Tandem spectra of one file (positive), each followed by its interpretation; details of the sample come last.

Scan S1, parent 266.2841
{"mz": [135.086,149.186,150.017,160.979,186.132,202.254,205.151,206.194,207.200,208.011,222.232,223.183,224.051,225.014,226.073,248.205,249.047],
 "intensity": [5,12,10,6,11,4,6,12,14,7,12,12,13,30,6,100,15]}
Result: Best ion formula, uncertain: C18H36N+. May be an in-source fragment. Retention time: 19.9 min.

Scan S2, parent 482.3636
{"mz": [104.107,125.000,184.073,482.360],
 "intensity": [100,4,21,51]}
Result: Probably LPC O-16:0, C24H52NO6P, as [M+H]+. Retention time: 20.0 min.
Peaks: m/z 482.360 C24H53NO6P+ (precursor); m/z 184.073 C5H15NO4P+; m/z 125.000 C2H6O4P+; m/z 104.107 C5H14NO+

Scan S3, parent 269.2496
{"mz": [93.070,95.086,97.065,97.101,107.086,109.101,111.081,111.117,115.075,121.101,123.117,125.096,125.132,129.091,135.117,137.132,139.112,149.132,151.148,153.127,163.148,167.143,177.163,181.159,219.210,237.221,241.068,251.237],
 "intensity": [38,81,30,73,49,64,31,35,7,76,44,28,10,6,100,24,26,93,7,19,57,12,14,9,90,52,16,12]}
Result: Low-mass fragments fit 139.112 C9H15O+, 129.091 C7H13O2+, 111.081 C7H11O+, 109.101 C8H13+, 97.101 C7H13+, 97.065 C6H9O+, 95.086 C7H11+. Retention time: 20.1 min.

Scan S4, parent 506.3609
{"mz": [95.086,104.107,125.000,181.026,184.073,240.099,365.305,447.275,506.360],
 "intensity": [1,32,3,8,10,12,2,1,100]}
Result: Ion C26H53NO6P+, likely [M+H]+ of C26H52NO6P; structure open. Class: Glycerophospholipids. Retention time: 20.2 min.
Peaks: m/z 506.360 C26H53NO6P+ (precursor); m/z 365.305 C23H41O3+; m/z 240.099 C8H19NO5P+; m/z 184.073 C5H15NO4P+; m/z 181.026 C5H10O5P+; m/z 125.000 C2H6O4P+; m/z 104.107 C5H14NO+

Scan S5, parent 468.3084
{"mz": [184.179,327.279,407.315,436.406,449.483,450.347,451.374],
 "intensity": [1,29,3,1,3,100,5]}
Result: Best ion formula, uncertain: C22H47NO7P+. Much of the strong signal is not assigned to this ion. Retention time: 20.3 min.

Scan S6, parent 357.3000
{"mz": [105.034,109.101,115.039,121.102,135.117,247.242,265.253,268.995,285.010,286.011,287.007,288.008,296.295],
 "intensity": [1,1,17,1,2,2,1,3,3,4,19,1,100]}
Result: Best ion formula, uncertain: C21H41O4+. A better scan would help confirm this. Retention time: 20.3 min.

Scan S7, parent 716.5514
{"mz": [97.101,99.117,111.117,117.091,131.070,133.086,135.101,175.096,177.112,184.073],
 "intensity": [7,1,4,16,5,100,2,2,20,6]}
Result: Tentatively CCCCCCCCCCCCCCOCCOCCOCCOCCOCCOCCOCCOCCOCCOCCOCCO or a related isomer (C36H74O12, [M+NH4]+). Retention time: 20.4 min.
Peaks: m/z 177.112 C8H17O4+; m/z 133.086 C6H13O3+; m/z 131.070 C6H11O3+; m/z 117.091 C6H13O2+; m/z 97.101 C7H13+
Chance of each structure for C36H74O12 [M+NH4]+: CCCCCCCCCCCCCCOCCOCCOCCOCCOCCOCCOCCOCCOCCOCCOCCO 52%; none of these 48%

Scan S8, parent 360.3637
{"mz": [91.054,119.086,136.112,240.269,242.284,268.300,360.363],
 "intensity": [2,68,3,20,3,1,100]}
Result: Tentatively (4-ethylphenyl)methyl-dimethyl-tetradecylazanium, CCCCCCCCCCCCCC[N+](C)(C)Cc1ccc(CC)cc1 or a related isomer (C25H46N, [M]+). Class: Benzene and substituted derivatives. Retention time: 20.4 min.
Peaks: m/z 360.363 C25H46N+ (precursor); m/z 242.284 C16H36N+; m/z 240.269 C16H34N+; m/z 136.112 C9H14N+; m/z 119.086 C9H11+
Chance of each structure for C25H46N [M]+: (4-ethylphenyl)methyl-dimethyl-tetradecylazanium, CCCCCCCCCCCCCC[N+](C)(C)Cc1ccc(CC)cc1 37%; none of these 63%

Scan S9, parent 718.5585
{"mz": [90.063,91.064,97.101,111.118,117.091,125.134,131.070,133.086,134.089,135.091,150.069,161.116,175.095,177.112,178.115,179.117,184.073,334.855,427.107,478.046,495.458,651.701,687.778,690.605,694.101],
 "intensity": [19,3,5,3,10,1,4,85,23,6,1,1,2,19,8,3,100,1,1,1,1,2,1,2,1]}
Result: Low-mass fragments fit 133.086 C6H13O3+, 117.091 C6H13O2+, 97.101 C7H13+. Possible markers: 133.086 (polyethylene glycol unit). Retention time: 20.5 min.

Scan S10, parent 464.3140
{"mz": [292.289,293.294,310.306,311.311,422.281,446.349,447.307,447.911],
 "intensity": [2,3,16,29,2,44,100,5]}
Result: Composition C23H47NO6P+; not identified further. A better scan would help confirm this. Retention time: 20.6 min.

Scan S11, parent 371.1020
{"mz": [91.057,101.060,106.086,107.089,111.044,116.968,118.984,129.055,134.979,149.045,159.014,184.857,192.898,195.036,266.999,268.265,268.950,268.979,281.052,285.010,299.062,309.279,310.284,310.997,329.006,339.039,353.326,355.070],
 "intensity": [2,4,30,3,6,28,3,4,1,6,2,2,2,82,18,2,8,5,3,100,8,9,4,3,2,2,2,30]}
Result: Likely siloxane background ion. Retention time: 20.7 min.

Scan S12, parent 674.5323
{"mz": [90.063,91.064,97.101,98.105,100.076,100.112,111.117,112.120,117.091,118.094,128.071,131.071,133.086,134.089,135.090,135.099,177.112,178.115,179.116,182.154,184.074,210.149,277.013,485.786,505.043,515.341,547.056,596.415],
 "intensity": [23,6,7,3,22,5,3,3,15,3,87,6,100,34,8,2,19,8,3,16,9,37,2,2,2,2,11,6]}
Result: Best ion formula, uncertain: C34H74NO11+. The selected precursor is its M+2 isotope peak. Retention time: 20.8 min.

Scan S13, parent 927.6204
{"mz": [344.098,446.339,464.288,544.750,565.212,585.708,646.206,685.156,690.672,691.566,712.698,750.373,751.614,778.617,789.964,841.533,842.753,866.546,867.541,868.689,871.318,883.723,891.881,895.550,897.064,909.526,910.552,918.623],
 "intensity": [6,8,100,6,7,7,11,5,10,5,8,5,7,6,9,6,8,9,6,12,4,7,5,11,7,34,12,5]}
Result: Probably LPE O-18:2, C23H46NO6P, as [2M+H]+. Another ion of the same compound would help confirm this. Retention time: 20.8 min.
Peaks: m/z 841.533 C42H83O12P2+ (loss of C4H10N2); m/z 446.339 C24H49NO4P+; m/z 344.098 C14H18NO9+

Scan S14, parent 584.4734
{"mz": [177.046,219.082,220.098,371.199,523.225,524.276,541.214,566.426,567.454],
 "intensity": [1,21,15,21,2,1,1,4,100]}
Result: Best ion formula, uncertain: C30H66NO9+. A better scan would help confirm this. Retention time: 20.9 min.

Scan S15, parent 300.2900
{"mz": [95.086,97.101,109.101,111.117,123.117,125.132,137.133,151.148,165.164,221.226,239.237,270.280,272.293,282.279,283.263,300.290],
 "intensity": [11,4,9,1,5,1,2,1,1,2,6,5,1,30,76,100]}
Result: Tentatively Palmitoylethanolamide, CCCCCCCCCCCCCCCC(=O)NCCO or a related isomer (C18H37NO2, [M+H]+). Retention time: 21.0 min.
Peaks: m/z 300.290 C18H38NO2+ (precursor); m/z 283.263 C18H35O2+ (loss of NH3); m/z 282.279 C18H36NO+ (loss of H2O); m/z 270.280 C17H36NO+ (loss of CH2O); m/z 239.237 C16H31O+ (loss of C2H7NO); m/z 123.117 C9H15+; m/z 109.101 C8H13+; m/z 97.101 C7H13+; m/z 95.086 C7H11+
Chance of each structure for C18H37NO2 [M+H]+: Palmitoylethanolamide, CCCCCCCCCCCCCCCC(=O)NCCO 67%; 2-aminoethyl hexadecanoate, CCCCCCCCCCCCCCCC(=O)OCCN 4%; none of these 29%

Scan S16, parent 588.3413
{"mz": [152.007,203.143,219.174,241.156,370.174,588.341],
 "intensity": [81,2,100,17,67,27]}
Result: Likely CC(C)(C)c1cc(Cn2c(=O)[nH]c(=O)n(Cc3cc(C(C)(C)C)c(O)c(C(C)(C)C)c3)c2=O)cc(C(C)(C)C)c1O (C33H47N3O5, [M+Na]+). Class: Benzene and substituted derivatives. Retention time: 21.1 min.
Peaks: m/z 588.341 C33H47N3NaO5+ (precursor); m/z 370.174 C18H25N3NaO4+; m/z 241.156 C15H22NaO+; m/z 219.174 C15H23O+ from *Cc1cc(C(C)(C)C)c(O)c(C(C)(C)C)c1; m/z 152.007 C3H3N3NaO3+
Chance of each structure for C33H47N3O5 [M+Na]+: CC(C)(C)c1cc(Cn2c(=O)[nH]c(=O)n(Cc3cc(C(C)(C)C)c(O)c(C(C)(C)C)c3)c2=O)cc(C(C)(C)C)c1O 75%; none of these 25%

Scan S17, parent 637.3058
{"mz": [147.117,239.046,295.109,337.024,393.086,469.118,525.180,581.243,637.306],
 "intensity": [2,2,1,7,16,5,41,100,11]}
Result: Neutral losses: C4H8 to 581.243. Candidate ion formulas, none certain: C27H50NaO15+ 0.44. Retention time: 21.1 min.

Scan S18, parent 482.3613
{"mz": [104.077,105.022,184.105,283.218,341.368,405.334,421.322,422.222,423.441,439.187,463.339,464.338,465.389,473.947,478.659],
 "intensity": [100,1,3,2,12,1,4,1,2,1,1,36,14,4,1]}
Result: Composition C24H53NO6P+; not identified further. A better scan would help confirm this. Much of the strong signal is not assigned to this ion. Retention time: 21.1 min.

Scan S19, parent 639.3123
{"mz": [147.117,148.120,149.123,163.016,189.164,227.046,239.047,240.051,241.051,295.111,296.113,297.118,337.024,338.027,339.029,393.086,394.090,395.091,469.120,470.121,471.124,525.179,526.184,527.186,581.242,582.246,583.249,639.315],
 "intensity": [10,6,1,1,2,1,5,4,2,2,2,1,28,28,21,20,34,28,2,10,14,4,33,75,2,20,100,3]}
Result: Neutral losses: C4H8 to 583.249. Low-mass fragments fit 147.117 C11H15+. Retention time: 21.2 min.

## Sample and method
Organism or sample type: Homo sapiens
MS platform: LTQ Orbitrap Velos
Time: 36 h
Strain: Calu-3
Method: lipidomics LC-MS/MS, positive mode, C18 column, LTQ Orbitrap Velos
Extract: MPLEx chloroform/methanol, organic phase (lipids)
Material: cultured lung cells, lipid extract
Treatment: mock infection
Project: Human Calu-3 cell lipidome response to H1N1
Tags: omics, lipidomics, H7N9
Repository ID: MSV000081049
